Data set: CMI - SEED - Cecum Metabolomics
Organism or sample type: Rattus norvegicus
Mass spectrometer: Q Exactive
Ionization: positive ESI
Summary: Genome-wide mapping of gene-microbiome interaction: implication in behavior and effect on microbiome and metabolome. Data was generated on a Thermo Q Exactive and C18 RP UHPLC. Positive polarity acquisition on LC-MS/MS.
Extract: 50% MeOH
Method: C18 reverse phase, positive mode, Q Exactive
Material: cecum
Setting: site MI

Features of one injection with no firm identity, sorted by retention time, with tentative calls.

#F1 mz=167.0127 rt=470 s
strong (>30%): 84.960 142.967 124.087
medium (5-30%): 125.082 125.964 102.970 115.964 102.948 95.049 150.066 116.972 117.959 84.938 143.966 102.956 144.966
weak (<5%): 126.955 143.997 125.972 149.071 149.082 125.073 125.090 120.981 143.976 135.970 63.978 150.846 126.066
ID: Likely inorganic or metal-containing ion. A better scan would help confirm this.

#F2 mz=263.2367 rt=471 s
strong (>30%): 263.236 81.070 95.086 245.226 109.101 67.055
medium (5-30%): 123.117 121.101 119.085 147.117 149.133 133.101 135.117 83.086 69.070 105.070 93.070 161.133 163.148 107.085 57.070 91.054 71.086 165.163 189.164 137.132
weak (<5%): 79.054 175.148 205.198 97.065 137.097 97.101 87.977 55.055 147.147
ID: The ion is C18H31O+.
Fragment ions: m/z 263.236 C18H31O+ (precursor); m/z 245.226 C18H29+ (H2O lost); m/z 189.164 C14H21+ (C4H10O lost); m/z 175.148 C13H19+ (C5H12O lost); m/z 165.163 C12H21+ (C6H10O lost); m/z 163.148 C12H19+ (C6H12O lost); m/z 161.133 C12H17+ (C6H14O lost); m/z 149.133 C11H17+ (C7H14O lost); m/z 147.117 C11H15+ (C7H16O lost); m/z 137.132 C10H17+ (C8H14O lost); m/z 137.097 C9H13O+ (C9H18 lost); m/z 135.117 C10H15+ (C8H16O lost); m/z 133.101 C10H13+ (C8H18O lost); m/z 123.117 C9H15+ (C9H16O lost); m/z 121.101 C9H13+ (C9H18O lost); m/z 119.085 C9H11+ (C9H20O lost); m/z 109.101 C8H13+ (C10H18O lost); m/z 107.085 C8H11+ (C10H20O lost); m/z 105.070 C8H9+ (C10H22O lost); m/z 97.101 C7H13+ (C11H18O lost); m/z 97.065 C6H9O+ (C12H22 lost); m/z 95.086 C7H11+ (C11H20O lost); m/z 93.070 C7H9+ (C11H22O lost); m/z 91.054 C7H7+ (C11H24O lost); m/z 83.086 C6H11+ (C12H20O lost); m/z 81.070 C6H9+ (C12H22O lost); m/z 79.054 C6H7+ (C12H24O lost); m/z 71.086 C5H11+ (C13H20O lost); m/z 69.070 C5H9+ (C13H22O lost); m/z 67.055 C5H7+ (C13H24O lost); m/z 57.070 C4H9+; m/z 55.055 C4H7+

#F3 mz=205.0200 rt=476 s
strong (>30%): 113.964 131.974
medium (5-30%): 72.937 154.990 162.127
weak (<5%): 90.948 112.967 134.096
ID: Likely inorganic or metal-containing ion.

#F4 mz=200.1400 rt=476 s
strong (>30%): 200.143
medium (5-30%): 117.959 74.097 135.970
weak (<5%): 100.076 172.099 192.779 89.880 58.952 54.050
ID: Small ions: 100.076 C5H10NO+, 74.097 C4H12N+. No confident formula. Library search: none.

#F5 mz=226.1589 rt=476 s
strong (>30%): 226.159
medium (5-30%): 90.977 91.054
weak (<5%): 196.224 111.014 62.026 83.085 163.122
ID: Small ions: 91.054 C7H7+. No confident formula. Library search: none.

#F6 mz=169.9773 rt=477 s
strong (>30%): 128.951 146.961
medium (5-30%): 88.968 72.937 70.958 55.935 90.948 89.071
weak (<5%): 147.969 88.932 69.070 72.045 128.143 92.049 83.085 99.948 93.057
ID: Likely inorganic or metal-containing ion.

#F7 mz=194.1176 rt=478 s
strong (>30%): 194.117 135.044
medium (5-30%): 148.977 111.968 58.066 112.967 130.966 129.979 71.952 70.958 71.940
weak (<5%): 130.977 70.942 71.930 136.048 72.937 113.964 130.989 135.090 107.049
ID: C11H16NO2+; most likely C11H16NO2 as [M]+. No structure assigned.

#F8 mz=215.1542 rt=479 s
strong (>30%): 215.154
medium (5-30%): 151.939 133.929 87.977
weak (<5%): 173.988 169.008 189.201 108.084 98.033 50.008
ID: Likely inorganic or metal-containing ion.

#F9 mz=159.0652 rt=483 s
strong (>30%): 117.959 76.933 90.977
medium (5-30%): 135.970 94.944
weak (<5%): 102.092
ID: Likely inorganic or metal-containing ion.

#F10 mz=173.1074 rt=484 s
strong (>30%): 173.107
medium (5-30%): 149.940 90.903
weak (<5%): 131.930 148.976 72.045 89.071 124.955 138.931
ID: Likely inorganic or metal-containing ion.

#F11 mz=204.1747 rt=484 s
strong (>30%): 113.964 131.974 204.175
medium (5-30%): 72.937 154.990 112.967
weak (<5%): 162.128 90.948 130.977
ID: Ion formula probably C14H22N+. This ion alone may not settle the call. Some main peaks are unassigned, so the spectrum may be mixed.

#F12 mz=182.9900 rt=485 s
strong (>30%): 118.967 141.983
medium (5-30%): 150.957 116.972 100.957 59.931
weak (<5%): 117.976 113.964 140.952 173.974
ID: Likely inorganic or metal-containing ion.

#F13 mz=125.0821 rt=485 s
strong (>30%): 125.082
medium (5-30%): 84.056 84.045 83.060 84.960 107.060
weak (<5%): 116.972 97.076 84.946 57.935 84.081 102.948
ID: Ion formula probably C5H9N4+.

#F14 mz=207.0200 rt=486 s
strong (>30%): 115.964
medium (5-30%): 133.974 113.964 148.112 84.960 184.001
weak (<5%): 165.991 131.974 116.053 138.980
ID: Likely inorganic or metal-containing ion. A better scan would help confirm this.

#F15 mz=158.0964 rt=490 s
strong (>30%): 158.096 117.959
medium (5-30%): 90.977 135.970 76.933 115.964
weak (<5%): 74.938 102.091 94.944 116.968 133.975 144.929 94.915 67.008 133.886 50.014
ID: Likely inorganic or metal-containing ion.

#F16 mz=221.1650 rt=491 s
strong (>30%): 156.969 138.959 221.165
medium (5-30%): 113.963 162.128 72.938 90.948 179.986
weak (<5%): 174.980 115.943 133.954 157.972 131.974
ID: Likely inorganic or metal-containing ion.
